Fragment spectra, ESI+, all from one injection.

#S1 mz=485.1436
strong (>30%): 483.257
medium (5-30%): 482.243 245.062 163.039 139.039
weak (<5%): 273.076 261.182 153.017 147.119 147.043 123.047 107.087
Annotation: Composition C25H25O10+; not identified further. A better scan would help confirm this. Some main peaks are unassigned, so the spectrum may be mixed. RT = 291 s

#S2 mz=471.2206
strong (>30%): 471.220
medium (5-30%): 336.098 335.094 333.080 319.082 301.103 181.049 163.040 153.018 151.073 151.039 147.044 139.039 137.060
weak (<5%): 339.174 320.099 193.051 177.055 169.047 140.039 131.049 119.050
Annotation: Ion formula probably C21H36NaO10+. RT = 278 s.
Peak formulas, by exact mass: m/z 119.050 C8H7O+; m/z 131.049 C9H7O+; m/z 137.060 C8H9O2+; m/z 139.039 C7H7O3+; m/z 147.044 C9H7O2+; m/z 151.039 C8H7O3+; m/z 151.073 C7H12NaO2+; m/z 153.018 C7H5O4+; m/z 163.040 C9H7O3+; m/z 169.047 C6H10NaO4+; m/z 177.055 C10H9O3+; m/z 193.051 C10H9O4+; m/z 333.080 C11H18NaO10+ (loss of C10H18); m/z 471.220 C21H36NaO10+ (precursor)
Possible structures for C21H36O10 [M+Na]+ (probability): Linalyl beta-vicianoside, C=CC(C)(CCC=C(C)C)OC1OC(COC2OCC(O)C(O)C2O)C(O)C(O)C1O, p=0.10; something else, p=0.90

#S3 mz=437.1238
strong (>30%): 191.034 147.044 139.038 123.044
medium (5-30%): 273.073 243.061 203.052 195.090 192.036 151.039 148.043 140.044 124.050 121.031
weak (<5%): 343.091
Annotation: Composition C24H21O8+; not identified further. Likely class: Flavonoids. A better scan would help confirm this. RT = 269 s.
Peak formulas, by exact mass: m/z 123.044 C7H7O2+; m/z 147.044 C9H7O2+; m/z 151.039 C8H7O3+; m/z 191.034 C10H7O4+

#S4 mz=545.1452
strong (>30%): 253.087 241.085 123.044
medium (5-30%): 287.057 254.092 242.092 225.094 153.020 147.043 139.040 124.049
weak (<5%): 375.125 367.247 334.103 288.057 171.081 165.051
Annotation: Low-mass fragments fit 139.040 C7H7O3+, 123.044 C7H7O2+. RT = 328 s

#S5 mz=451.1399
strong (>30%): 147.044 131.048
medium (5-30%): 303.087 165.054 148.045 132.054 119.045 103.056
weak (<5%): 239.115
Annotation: Ion formula probably C25H23O8+. This ion alone may not settle the call. RT = 301 s.
Peak formulas, by exact mass: m/z 147.044 C9H7O2+; m/z 165.054 C9H9O3+; m/z 303.087 C16H15O6+ (loss of C9H8O2)

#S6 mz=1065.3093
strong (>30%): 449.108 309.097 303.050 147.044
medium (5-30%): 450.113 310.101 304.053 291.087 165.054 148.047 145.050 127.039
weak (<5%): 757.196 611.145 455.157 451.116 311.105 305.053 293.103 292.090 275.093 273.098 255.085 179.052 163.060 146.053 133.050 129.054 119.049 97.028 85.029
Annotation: Tentatively CC1OC(Oc2cc(O)c3c(=O)c(OC4OC(COC5OC(C)C(OC(=O)C=Cc6ccc(O)cc6)C(OC6OC(CO)C(O)C(O)C6O)C5O)C(O)C(O)C4O)c(-c4ccc(O)c(O)c4)oc3c2)C(O)C(O)C1O or a related isomer (C48H56O27, [M+H]+). Likely class: Flavonoids. RT = 271 s.
Peak formulas, by exact mass: m/z 85.029 C4H5O2+; m/z 127.039 C6H7O3+; m/z 145.050 C6H9O4+; m/z 147.044 C9H7O2+; m/z 163.060 C6H11O5+; m/z 165.054 C9H9O3+; m/z 291.087 C15H15O6+; m/z 303.050 C15H11O7+; m/z 309.097 C15H17O7+; m/z 449.108 C21H21O11+

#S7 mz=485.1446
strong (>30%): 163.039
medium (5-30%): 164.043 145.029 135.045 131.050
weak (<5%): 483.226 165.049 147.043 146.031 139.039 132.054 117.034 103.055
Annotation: Tentatively O=C(C=Cc1ccccc1)OC1CC(O)(C(=O)O)CC(OC(=O)C=Cc2ccc(O)c(O)c2)C1O or a related isomer (C25H24O10, [M+H]+). RT = 285 s.
Peak formulas, by exact mass: m/z 131.050 C9H7O+; m/z 135.045 C8H7O2+; m/z 145.029 C9H5O2+; m/z 163.039 C9H7O3+
Possible structures for C25H24O10 [M+H]+ (probability): O=C(C=Cc1ccccc1)OC1CC(O)(C(=O)O)CC(OC(=O)C=Cc2ccc(O)c(O)c2)C1O, p=0.36; O=C(C=Cc1ccc(O)c(O)c1)OC1CC(O)(C(=O)O)CC(O)C1OC(=O)C=Cc1ccccc1 (in silico), p=0.06; O=C(C=Cc1ccccc1)OC1CC(O)(C(=O)O)CC(O)C1OC(=O)C=Cc1ccc(O)c(O)c1 (in silico), p=0.06; something else, p=0.52

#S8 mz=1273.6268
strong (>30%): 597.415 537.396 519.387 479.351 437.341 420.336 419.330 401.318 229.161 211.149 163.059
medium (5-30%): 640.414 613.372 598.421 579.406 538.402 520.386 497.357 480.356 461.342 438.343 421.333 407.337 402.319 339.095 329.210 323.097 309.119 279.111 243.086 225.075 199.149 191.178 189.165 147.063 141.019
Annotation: Ion formula probably C62H97O27+. A better scan would help confirm this. RT = 368 s

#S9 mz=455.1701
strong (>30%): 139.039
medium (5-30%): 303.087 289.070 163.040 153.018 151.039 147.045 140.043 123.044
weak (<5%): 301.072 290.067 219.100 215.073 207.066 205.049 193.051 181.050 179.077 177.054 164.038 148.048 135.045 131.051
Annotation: Ion formula probably C25H27O8+. RT = 266 s.
Peak formulas, by exact mass: m/z 123.044 C7H7O2+; m/z 139.039 C7H7O3+; m/z 147.045 C9H7O2+; m/z 151.039 C8H7O3+; m/z 153.018 C7H5O4+; m/z 177.054 C10H9O3+; m/z 205.049 C11H9O4+; m/z 289.070 C15H13O6+ (loss of C10H14O2); m/z 303.087 C16H15O6+ (loss of C9H12O2)

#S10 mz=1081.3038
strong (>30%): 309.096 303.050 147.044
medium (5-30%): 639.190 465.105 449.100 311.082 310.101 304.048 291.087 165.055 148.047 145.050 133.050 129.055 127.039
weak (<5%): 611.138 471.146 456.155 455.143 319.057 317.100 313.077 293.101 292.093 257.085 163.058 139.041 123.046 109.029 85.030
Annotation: Tentatively CC1OC(OCC2OC(Oc3c(-c4ccc(O)c(O)c4)oc4cc(O)cc(O)c4c3=O)C(OC(=O)C=Cc3ccc(O)cc3)C(OC3OC(CO)C(O)C(O)C3O)C2O)C(O)C(OC2OC(CO)C(O)C(O)C2O)C1O or a related isomer (C48H56O28, [M+H]+). RT = 262 s.
Peak formulas, by exact mass: m/z 127.039 C6H7O3+; m/z 129.055 C6H9O3+; m/z 133.050 C5H9O4+; m/z 145.050 C6H9O4+; m/z 147.044 C9H7O2+; m/z 165.055 C9H9O3+; m/z 291.087 C15H15O6+; m/z 293.101 C15H17O6+; m/z 303.050 C15H11O7+; m/z 309.096 C15H17O7+; m/z 465.105 C21H21O12+; m/z 471.146 C28H23O7+; m/z 611.138 C30H27O14+
Possible structures for C48H56O28 [M+H]+ (probability): CC1OC(OCC2OC(Oc3c(-c4ccc(O)c(O)c4)oc4cc(O)cc(O)c4c3=O)C(OC(=O)C=Cc3ccc(O)cc3)C(OC3OC(CO)C(O)C(O)C3O)C2O)C(O)C(OC2OC(CO)C(O)C(O)C2O)C1O, p=0.10; something else, p=0.90

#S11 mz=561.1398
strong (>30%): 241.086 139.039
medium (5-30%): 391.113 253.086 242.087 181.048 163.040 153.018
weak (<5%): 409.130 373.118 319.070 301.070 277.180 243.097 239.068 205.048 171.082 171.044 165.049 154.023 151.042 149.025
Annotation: Tentatively O=C(OC1Cc2c(O)cc(O)c(C=Cc3ccccc3)c2OC1c1cc(O)c(O)c(O)c1)c1cc(O)c(O)c(O)c1 (C30H24O11, [M+H]+). RT = 294 s.
Peak formulas, by exact mass: m/z 139.039 C7H7O3+; m/z 153.018 C7H5O4+; m/z 171.082 C12H11O+; m/z 241.086 C15H13O3+; m/z 253.086 C16H13O3+
Possible structures for C30H24O11 [M+H]+ (probability): O=C(OC1Cc2c(O)cc(O)c(C=Cc3ccccc3)c2OC1c1cc(O)c(O)c(O)c1)c1cc(O)c(O)c(O)c1, p=0.62; something else, p=0.38

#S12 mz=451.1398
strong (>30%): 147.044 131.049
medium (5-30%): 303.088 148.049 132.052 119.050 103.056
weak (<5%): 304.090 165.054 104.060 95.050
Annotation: C25H23O8+; most likely C25H22O8 as [M+H]+. No structure assigned. RT = 302 s.
Peak formulas, by exact mass: m/z 119.050 C8H7O+; m/z 131.049 C9H7O+; m/z 147.044 C9H7O2+; m/z 303.088 C16H15O6+ (loss of C9H8O2)

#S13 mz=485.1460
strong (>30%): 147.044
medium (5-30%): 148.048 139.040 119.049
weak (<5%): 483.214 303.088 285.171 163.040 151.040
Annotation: C25H25O10+; most likely C25H24O10 as [M+H]+. No structure assigned. RT = 270 s.
Peak formulas, by exact mass: m/z 119.049 C8H7O+; m/z 147.044 C9H7O2+
Possible structures for C25H24O10 [M+H]+ (probability): 4,5-di-O-p-coumaroylquinic acid, O=C(C=Cc1ccc(O)cc1)OC1CC(O)(C(=O)O)CC(O)C1OC(=O)C=Cc1ccc(O)cc1, p=0.10; something else, p=0.90

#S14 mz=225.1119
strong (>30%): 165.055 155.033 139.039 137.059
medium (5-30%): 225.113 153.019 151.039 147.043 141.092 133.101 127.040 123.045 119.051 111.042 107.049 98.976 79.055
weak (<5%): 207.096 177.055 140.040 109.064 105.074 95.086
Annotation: Tentatively 2,4,6-trihydroxyphenylhexan-1-one, CCCCCC(=O)c1c(O)cc(O)cc1O (C12H16O4, [M+H]+). Likely class: Organooxygen compounds. RT = 282 s.
Peak formulas, by exact mass: m/z 79.055 C6H7+ (loss of C6H10O4); m/z 95.086 C7H11+ (loss of C5H6O4); m/z 107.049 C7H7O+ (loss of C5H10O3); m/z 109.064 C7H9O+ (loss of C5H8O3); m/z 123.045 C7H7O2+ (loss of C5H10O2); m/z 127.040 C6H7O3+ (loss of C6H10O); m/z 133.101 C10H13+ (loss of C2H4O4); m/z 137.059 C8H9O2+ (loss of C4H8O2); m/z 139.039 C7H7O3+ (loss of C5H10O); m/z 141.092 C8H13O2+ (loss of C4H4O2); m/z 151.039 C8H7O3+ (loss of C4H10O); m/z 153.019 C7H5O4+ (loss of C5H12); m/z 155.033 C7H7O4+ (loss of C5H10); m/z 165.055 C9H9O3+ (loss of C3H8O); m/z 177.055 C10H9O3+ (loss of C2H8O); m/z 225.113 C12H17O4+ (precursor)
Possible structures for C12H16O4 [M+H]+ (probability): 2,4,6-trihydroxyphenylhexan-1-one, CCCCCC(=O)c1c(O)cc(O)cc1O, p=0.61; something else, p=0.39

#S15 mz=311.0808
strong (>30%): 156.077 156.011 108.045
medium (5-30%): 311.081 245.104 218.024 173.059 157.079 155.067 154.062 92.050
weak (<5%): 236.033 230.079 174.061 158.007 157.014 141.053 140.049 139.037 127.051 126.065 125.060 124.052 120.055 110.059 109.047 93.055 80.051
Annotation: Likely Sulfadimethoxine, COc1cc(NS(=O)(=O)c2ccc(N)cc2)nc(OC)n1 (C12H14N4O4S, [M+H]+). RT = 264 s.
Peak formulas, by exact mass: m/z 92.050 C6H6N+ (piece *c1ccc(N)cc1); m/z 108.045 C6H6NO+; m/z 127.051 C5H7N2O2+ (loss of C7H8N2O2S); m/z 154.062 C6H8N3O2+ (piece *Nc1cc(OC)nc(OC)n1); m/z 156.011 C6H6NO2S+ (piece *S(=O)(=O)c1ccc(N)cc1); m/z 156.077 C6H10N3O2+ (piece *Nc1cc(OC)nc(OC)n1); m/z 218.024 C6H8N3O4S+ (piece *S(=O)(=O)Nc1cc(OC)nc(OC)n1); m/z 245.104 C12H13N4O2+ (loss of H2O2S); m/z 311.081 C12H15N4O4S+ (precursor)
Possible structures for C12H14N4O4S [M+H]+ (probability): Sulfadimethoxine, COc1cc(NS(=O)(=O)c2ccc(N)cc2)nc(OC)n1, p=0.79; sulphamoprine, COc1cc(OC)nc(NS(=O)(=O)c2ccc(N)cc2)n1, p=0.09; Sulfadoxine, COc1ncnc(NS(=O)(=O)c2ccc(N)cc2)c1OC, p=0.05; something else, p=0.07

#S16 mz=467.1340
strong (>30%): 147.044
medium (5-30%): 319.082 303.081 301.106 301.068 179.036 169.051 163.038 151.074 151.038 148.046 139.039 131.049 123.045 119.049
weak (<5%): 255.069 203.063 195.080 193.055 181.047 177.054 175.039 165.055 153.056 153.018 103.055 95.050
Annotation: Ion formula probably C25H23O9+. RT = 269 s.
Peak formulas, by exact mass: m/z 119.049 C8H7O+; m/z 123.045 C7H7O2+; m/z 131.049 C9H7O+; m/z 139.039 C7H7O3+; m/z 147.044 C9H7O2+; m/z 151.038 C8H7O3+; m/z 153.018 C7H5O4+; m/z 163.038 C9H7O3+; m/z 319.082 C16H15O7+ (loss of C9H8O2)

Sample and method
Source given for the study: food metagenome
Mass spectrometer: maXis
Method: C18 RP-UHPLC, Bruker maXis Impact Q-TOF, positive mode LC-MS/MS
Material: food and beverage
Extract: ethanol
Project: Global Foodomics dataset 3500
MassIVE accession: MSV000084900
